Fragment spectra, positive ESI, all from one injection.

{"Title": 1, "SelectedIonMz": 432.1866, "Charge": "1+", "msms": [[89.060, 100, "C4H9O2+"], [133.086, 70, "C6H13O3+"], [315.123, 25, "C18H19O5+"], [333.133, 39, "C18H21O6+"], [351.106, 25], [351.144, 36, "C18H23O7+"], [361.128, 33, "C19H21O7+"], [379.138, 46, "C19H23O8+"], [397.111, 23], [397.155, 32]]}
Tentative composition C19H30NO10+. Confidence 0.81. Observed at 3.9 min.

{"Title": 2, "SelectedIonMz": 460.3112, "Charge": "1+", "msms": [[87.045, 13, "C4H7O2+"], [89.060, 29, "C4H9O2+"], [103.039, 100, "C4H7O3+"], [103.076, 10, "C5H11O2+"], [133.086, 26, "C6H13O3+"], [147.065, 11, "C6H11O4+"], [361.128, 9], [379.139, 8], [407.131, 12], [425.146, 9]]}
C20H46NO10+; most likely C20H42O10 as [M+NH4]+. No structure assigned. Class: Organooxygen compounds. Confidence 0.89. Observed at 3.9 min.

{"Title": 3, "SelectedIonMz": 372.2227, "Charge": "1+", "msms": [[89.060, 100, "C4H9O2+"], [117.055, 77, "C5H9O3+"], [133.086, 71, "C6H13O3+"], [177.112, 17, "C8H17O4+"], [273.112, 11], [291.122, 13], [319.117, 15], [327.201, 27, "C14H31O8+"], [337.127, 21], [372.220, 12, "precursor"]]}
Tentatively COC(=O)COCCOCCOCCOCCOCCOCCO or a related isomer (C15H30O9, [M+NH4]+). Class: Carboxylic acids and derivatives. Confidence 0.51. Observed at 3.9 min.
Ranked candidates for C15H30O9 [M+NH4]+: COC(=O)COCCOCCOCCOCCOCCOCCO: 0.17; O=C(O)CCOCCOCCOCCOCCOCCOCCO: 0.04; other: 0.79

{"Title": 4, "SelectedIonMz": 328.1963, "Charge": "1+", "msms": [[89.060, 100, "C4H9O2+"], [117.055, 73, "C5H9O3+"], [133.086, 64, "C6H13O3+"], [177.112, 19, "C8H17O4+"], [247.096, 8], [283.175, 41, "C12H27O7+"], [293.102, 16], [310.126, 9], [311.113, 12], [311.173, 15]]}
Tentatively COC(=O)COCCOCCOCCOCCOCCO or a related isomer (C13H26O8, [M+NH4]+). Confidence 0.52. Observed at 3.6 min.
Ranked candidates for C13H26O8 [M+NH4]+: COC(=O)COCCOCCOCCOCCOCCO: 0.24; other: 0.76

{"Title": 5, "SelectedIonMz": 252.1439, "Charge": "1+", "msms": [[85.065, 10, "C5H9O+"], [101.060, 17, "C5H9O2+"], [111.044, 30, "C6H7O2+"], [129.055, 16, "C6H9O3+"], [155.070, 33, "C8H11O3+"], [173.081, 80, "C8H13O4+"], [177.055, 13], [217.107, 100, "C10H17O5+"], [234.076, 13], [234.112, 17]]}
[M+NH4]+ of C10H18O6; best candidate, uncertain: 6-[2-(2-hydroxyethoxy)ethoxy]-6-oxohexanoic acid, O=C(O)CCCCC(=O)OCCOCCO. Confidence 0.61. Observed at 3.5 min.
Ranked candidates for C10H18O6 [M+NH4]+: 6-[2-(2-hydroxyethoxy)ethoxy]-6-oxohexanoic acid, O=C(O)CCCCC(=O)OCCOCCO: 0.61; bis(2-hydroxyethyl) hexanedioate, O=C(CCCCC(=O)OCCO)OCCO: 0.15; other: 0.24

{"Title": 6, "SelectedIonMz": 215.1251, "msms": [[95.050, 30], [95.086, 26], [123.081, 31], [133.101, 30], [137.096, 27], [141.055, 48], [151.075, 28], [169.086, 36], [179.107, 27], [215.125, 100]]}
Low-mass fragments fit 141.055 C7H9O3+. Observed at 3.5 min.

{"Title": 7, "SelectedIonMz": 492.3013, "Charge": "1+", "msms": [[87.045, 100, "C4H7O2+"], [89.060, 26, "C4H9O2+"], [95.050, 8, "C6H7O+"], [113.060, 20, "C6H9O2+"], [117.091, 3], [131.070, 13, "C6H11O3+"], [133.086, 17, "C6H13O3+"], [157.087, 5, "C8H13O3+"], [175.097, 5, "C8H15O4+"], [177.112, 3]]}
Tentatively OCCOCCOCCOCCOCCOOCCOCCOCCOCCOCCO or a related isomer (C20H42O12, [M+NH4]+). Class: Organooxygen compounds. Confidence 0.52. Observed at 3.9 min.
Ranked candidates for C20H42O12 [M+NH4]+: OCCOCCOCCOCCOCCOOCCOCCOCCOCCOCCO: 0.20; other: 0.80

{"Title": 8, "SelectedIonMz": 342.1757, "msms": [[87.045, 100, "C4H7O2+"], [89.060, 46, "C4H9O2+"], [103.039, 52, "C4H7O3+"], [113.060, 18, "C6H9O2+"], [117.055, 65, "C5H9O3+"], [131.070, 16, "C6H11O3+"], [133.086, 39, "C6H13O3+"], [175.097, 28, "C8H15O4+"], [297.155, 15, "C12H25O8+"], [307.118, 20]]}
C13H28NO9+; most likely C13H24O9 as [M+NH4]+. No structure assigned. Class: Carboxylic acids and derivatives. This scan alone may not settle the call. Confidence 0.85. Observed at 3.8 min.
Ranked candidates for C13H24O9 [M+NH4]+: COC(=O)COCCOCCOCCOCCOCC(=O)O: 0.21; other: 0.79

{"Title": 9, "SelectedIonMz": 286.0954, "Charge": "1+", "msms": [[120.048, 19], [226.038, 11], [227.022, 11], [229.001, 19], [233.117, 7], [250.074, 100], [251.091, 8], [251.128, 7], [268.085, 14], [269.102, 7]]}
Precursor loses H2O to 268.085, 2 H2O to 250.074, C3H9N to 227.022. Candidate ion formulas, none certain: C9H20NO7S+ (score 0.45, explains 42%). Observed at 3.8 min.

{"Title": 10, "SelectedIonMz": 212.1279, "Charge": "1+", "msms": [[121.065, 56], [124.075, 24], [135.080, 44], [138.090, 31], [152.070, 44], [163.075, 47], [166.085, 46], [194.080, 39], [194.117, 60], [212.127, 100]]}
Precursor loses H2O to 194.117, C3H9NO2 to 121.065. Candidate ion formulas, none certain: C11H18NO3+ (score 0.91, explains 52%). The first would be C11H17NO3 as [M+H]+. Under C11H18NO3+: peaks explained: 194.117 C11H16NO2+, 163.075 C10H11O2+, 135.080 C9H11O+, 124.075 C7H10NO+, 121.065 C8H9O+. Observed at 3.8 min.

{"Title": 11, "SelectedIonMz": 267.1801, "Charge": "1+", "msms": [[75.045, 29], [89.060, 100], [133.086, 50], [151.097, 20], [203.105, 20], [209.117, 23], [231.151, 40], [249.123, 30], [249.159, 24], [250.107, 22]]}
Low-mass fragments fit 151.097 C6H15O4+, 133.086 C6H13O3+, 89.060 C4H9O2+. Observed at 3.6 min.

{"Title": 12, "SelectedIonMz": 415.2536, "Charge": "1+", "msms": [[87.045, 7, "C4H7O2+"], [89.060, 100, "C4H9O2+ (*CCOCCO)"], [133.086, 54, "C6H13O3+ (*CCOCCOCCO)"], [177.112, 11, "C8H17O4+ (*CCOCCOCCOCCO)"], [316.125, 5], [333.135, 4], [334.135, 6], [362.130, 8], [380.142, 8], [398.152, 5]]}
[M+H]+ of C18H38O10, probably Nonaethylene glycol, OCCOCCOCCOCCOCCOCCOCCOCCOCCO. Class: Organooxygen compounds. Confidence 0.86. Observed at 3.7 min.
Ranked candidates for C18H38O10 [M+H]+: Nonaethylene glycol, OCCOCCOCCOCCOCCOCCOCCOCCOCCO: 0.86; other: 0.14

{"Title": 13, "SelectedIonMz": 325.1390, "Charge": "1+", "msms": [[81.034, 11, "C5H5O+"], [99.045, 8, "C5H7O2+"], [173.096, 5, "C12H13O+"], [175.087, 5, "C10H11N2O+"], [191.082, 100, "C10H11N2O2+"], [201.090, 4], [261.114, 6], [289.114, 6], [307.129, 42, "C15H19N2O5+"], [325.137, 25, "precursor"]]}
Likely Quinoxalinedione + 2Methyl +, Cc1cc2[nH]c(=O)c(=O)n(CC(O)C(O)C(O)CO)c2cc1C or a close isomer (C15H20N2O6, [M+H]+). Confidence 0.77. Observed at 3.7 min.
Ranked candidates for C15H20N2O6 [M+H]+: Quinoxalinedione + 2Methyl +, Cc1cc2[nH]c(=O)c(=O)n(CC(O)C(O)C(O)CO)c2cc1C: 0.27; other: 0.73

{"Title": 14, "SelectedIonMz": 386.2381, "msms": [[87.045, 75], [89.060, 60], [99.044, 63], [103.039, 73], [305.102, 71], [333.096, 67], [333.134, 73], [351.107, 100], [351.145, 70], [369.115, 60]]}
C16H36NO9+; most likely C16H32O9 as [M+NH4]+. No structure assigned. Some main peaks are unassigned, so the spectrum may be mixed. Observed at 3.4 min.

{"Title": 15, "SelectedIonMz": 298.1494, "Charge": "1+", "msms": [[87.045, 3], [103.039, 17, "C4H7O3+"], [103.076, 19, "C5H11O2+"], [117.055, 100, "C5H9O3+"], [161.081, 5, "C7H13O4+"], [223.118, 7, "C9H19O6+"], [235.117, 4], [280.118, 3], [281.124, 3]]}
[M+NH4]+ of C11H20O8; best candidate, uncertain: COC(=O)COCCOCCOCCOCC(=O)O. Class: Carboxylic acids and derivatives. Confidence 0.57. Observed at 3.5 min.
Ranked candidates for C11H20O8 [M+NH4]+: COC(=O)COCCOCCOCCOCC(=O)O: 0.57; other: 0.43

{"Title": 16, "SelectedIonMz": 250.1800, "Charge": "1+", "msms": [[91.055, 56, "C7H7+"], [132.066, 2], [158.118, 25, "C8H16NO2+"], [190.049, 1], [204.101, 3], [232.095, 4], [232.132, 3], [250.180, 100, "precursor"]]}
C15H24NO2+; most likely C15H24NO2 as [M]+. No structure assigned. Confidence 0.89. Observed at 3.7 min.
Ranked candidates: C[N+](C)(CCCCCC(=O)O)Cc1ccccc1 as [M]+ (in silico): 0.21; 8-(benzylamino)octanoic acid, O=C(O)CCCCCCCNCc1ccccc1 as [M+H]+: 0.03; other: 0.76

{"Title": 17, "SelectedIonMz": 402.1753, "msms": [[87.045, 32, "C4H7O2+"], [89.060, 65, "C4H9O2+"], [103.039, 100, "C4H7O3+"], [131.070, 14, "C6H11O3+"], [133.086, 46, "C6H13O3+"], [147.065, 11, "C6H11O4+"], [175.097, 6, "C8H15O4+"], [177.112, 11, "C8H17O4+"], [349.127, 6], [385.206, 15]]}
Tentative composition C18H28NO9+. Confidence 0.60. Observed at 3.5 min.

{"Title": 18, "SelectedIonMz": 432.2799, "Charge": "1+", "msms": [[87.045, 10, "C4H7O2+"], [89.060, 100, "C4H9O2+"], [99.044, 12, "C5H7O2+"], [133.086, 66, "C6H13O3+"], [177.112, 18, "C8H17O4+"], [333.133, 8], [351.106, 6], [379.138, 7], [397.103, 6], [415.253, 15, "C18H39O10+"]]}
Likely Nonaethylene glycol, OCCOCCOCCOCCOCCOCCOCCOCCOCCO or a close isomer (C18H38O10, [M+NH4]+). Class: Organooxygen compounds. Confidence 0.84. Observed at 3.6 min.
Ranked candidates for C18H38O10 [M+NH4]+: Nonaethylene glycol, OCCOCCOCCOCCOCCOCCOCCOCCOCCO: 0.46; other: 0.54

{"Title": 19, "SelectedIonMz": 292.1751, "Charge": "1+", "msms": [[86.061, 18, "C4H8NO+"], [104.071, 100, "C4H10NO2+"], [122.081, 11, "C4H12NO3+"], [169.086, 6], [211.096, 6, "C11H15O4+"], [232.099, 5], [246.109, 5], [257.101, 6], [274.109, 6], [274.164, 6]]}
Tentative composition C13H26NO6+. Confidence 0.79. Observed at 3.8 min.

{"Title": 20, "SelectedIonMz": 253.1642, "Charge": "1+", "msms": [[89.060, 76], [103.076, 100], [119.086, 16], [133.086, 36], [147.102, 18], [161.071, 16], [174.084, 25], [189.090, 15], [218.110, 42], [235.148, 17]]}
Low-mass fragments fit 147.102 C7H15O3+, 133.086 C6H13O3+, 119.086 C9H11+, 103.076 C5H11O2+, 89.060 C4H9O2+. Observed at 3.3 min.

{"Title": 21, "SelectedIonMz": 296.1700, "Charge": "1+", "msms": [[87.045, 42, "C4H7O2+"], [89.060, 46, "C4H9O2+"], [103.039, 100, "C4H7O3+"], [131.070, 27, "C6H11O3+"], [133.086, 18, "C6H13O3+"], [147.065, 12, "C6H11O4+"], [175.097, 13, "C8H15O4+"], [177.112, 13, "C8H17O4+"], [251.149, 11, "C11H23O6+"], [279.145, 24, "C12H23O7+"]]}
[M+NH4]+ of C12H22O7; best candidate, uncertain: 1,4,7,10,13,16-hexaoxacyclooctadecan-2-one, O=C1COCCOCCOCCOCCOCCO1. Confidence 0.64. Observed at 3.6 min.
Ranked candidates for C12H22O7 [M+NH4]+: 1,4,7,10,13,16-hexaoxacyclooctadecan-2-one, O=C1COCCOCCOCCOCCOCCO1: 0.64; other: 0.36

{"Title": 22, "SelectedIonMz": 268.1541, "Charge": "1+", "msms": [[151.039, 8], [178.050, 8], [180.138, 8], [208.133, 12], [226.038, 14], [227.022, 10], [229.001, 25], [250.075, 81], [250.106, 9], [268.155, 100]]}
Ion formula C14H22NO4+; adduct and structure open. This scan alone may not settle the call. Observed at 3.8 min.

{"Title": 23, "SelectedIonMz": 358.2433, "Charge": "1+", "msms": [[89.060, 77, "C4H9O2+"], [103.076, 100, "C5H11O2+"], [133.086, 57, "C6H13O3+"], [147.102, 43, "C7H15O3+"], [277.107, 26], [305.102, 24], [323.113, 41], [323.149, 23], [341.124, 22], [341.217, 37, "C15H33O8+"]]}
Tentatively COCCOCCOCCOCCOCCOCCOCCO or a related isomer (C15H32O8, [M+NH4]+). Class: Organooxygen compounds. Confidence 0.51. Observed at 4.0 min.
Ranked candidates for C15H32O8 [M+NH4]+: COCCOCCOCCOCCOCCOCCOCCO: 0.40; other: 0.60

{"Title": 24, "SelectedIonMz": 306.1696, "Charge": "1+", "msms": [[96.081, 12, "C6H10N+"], [228.103, 3], [228.138, 9, "C15H18NO+"], [253.107, 3], [256.133, 9, "C16H18NO2+"], [260.165, 4, "C16H22NO2+"], [271.118, 3], [274.144, 27, "C16H20NO3+"], [288.159, 17], [306.170, 100, "precursor"]]}
C17H24NO4+; most likely C17H23NO4 as [M+H]+. No structure assigned. Confidence 0.87. Observed at 3.5 min.

{"Title": 25, "SelectedIonMz": 235.1175, "Charge": "1+", "msms": [[83.050, 17, "C5H7O+"], [101.060, 37, "C5H9O2+"], [111.044, 58, "C6H7O2+"], [129.055, 29, "C6H9O3+"], [147.065, 8, "C6H11O4+"], [155.070, 64, "C8H11O3+"], [173.081, 100, "C8H13O4+"], [199.096, 8, "C10H15O4+"], [203.118, 12], [217.107, 47, "C10H17O5+"]]}
[M+H]+ of C10H18O6; best candidate, uncertain: 6-[2-(2-hydroxyethoxy)ethoxy]-6-oxohexanoic acid, O=C(O)CCCCC(=O)OCCOCCO. Class: Hydroxy acids and derivatives. Confidence 0.53. Observed at 3.5 min.
Ranked candidates for C10H18O6 [M+H]+: 6-[2-(2-hydroxyethoxy)ethoxy]-6-oxohexanoic acid, O=C(O)CCCCC(=O)OCCOCCO: 0.53; bis(2-hydroxyethyl) hexanedioate, O=C(CCCCC(=O)OCCO)OCCO: 0.18; other: 0.29

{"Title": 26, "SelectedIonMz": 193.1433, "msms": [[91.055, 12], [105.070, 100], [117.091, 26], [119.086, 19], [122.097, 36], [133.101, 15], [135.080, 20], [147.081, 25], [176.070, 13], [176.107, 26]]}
C9H21O4+; most likely C9H20O4 as [M+H]+. No structure assigned. Observed at 3.3 min.

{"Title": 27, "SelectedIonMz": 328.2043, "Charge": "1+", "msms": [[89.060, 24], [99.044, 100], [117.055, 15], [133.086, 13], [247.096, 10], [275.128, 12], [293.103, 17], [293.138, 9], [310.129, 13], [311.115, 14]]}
[M+H]+ of C14H30O8; best candidate, uncertain: heptaethylene glycol, OCCOCCOCCOCCOCCOCCOCCO. The selected precursor is its M+1 isotope peak. Confidence 0.68. Observed at 3.3 min.

{"Title": 28, "SelectedIonMz": 371.2272, "msms": [[87.045, 5, "C4H7O2+"], [89.060, 100, "C4H9O2+"], [133.086, 55, "C6H13O3+"], [177.112, 11, "C8H17O4+"], [289.108, 5], [307.116, 4], [335.111, 4], [336.111, 4], [353.126, 4], [354.120, 5]]}
[M+H]+ of C16H34O9; best candidate, uncertain: Octaethylene glycol, OCCOCCOCCOCCOCCOCCOCCOCCO. Confidence 0.65. Observed at 3.4 min.
Ranked candidates for C16H34O9 [M+H]+: Octaethylene glycol, OCCOCCOCCOCCOCCOCCOCCOCCO: 0.65; other: 0.35

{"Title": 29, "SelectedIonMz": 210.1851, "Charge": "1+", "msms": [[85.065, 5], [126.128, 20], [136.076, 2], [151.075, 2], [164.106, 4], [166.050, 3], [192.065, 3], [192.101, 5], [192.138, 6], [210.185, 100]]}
C13H24NO+; most likely C13H23NO as [M+H]+. No structure assigned. Observed at 3.6 min.

{"Title": 30, "SelectedIonMz": 444.1870, "Charge": "1+", "msms": [[345.096, 46], [345.133, 72, "C19H21O6+"], [363.107, 59], [363.144, 68, "C19H23O7+"], [373.129, 58, "C20H21O7+"], [381.113, 46], [391.100, 61], [391.139, 100, "C20H23O8+"], [409.112, 85], [409.160, 80]]}
C20H30NO10+; most likely C20H26O10 as [M+NH4]+. No structure assigned. This scan alone may not settle the call. Confidence 0.82. Observed at 3.5 min.

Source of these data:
Source given for the study: environmental samples
Acquired on: Q Exactive
Preparation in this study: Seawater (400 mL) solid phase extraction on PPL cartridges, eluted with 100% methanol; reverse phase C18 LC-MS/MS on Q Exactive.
Material: seawater dissolved organic matter
Setting: nearshore
Extract: solid phase extraction (PPL), methanol elution
Depth (m): 12.1
Method: C18 reverse phase, Q Exactive
Study: DOM samples from Aruba 2019
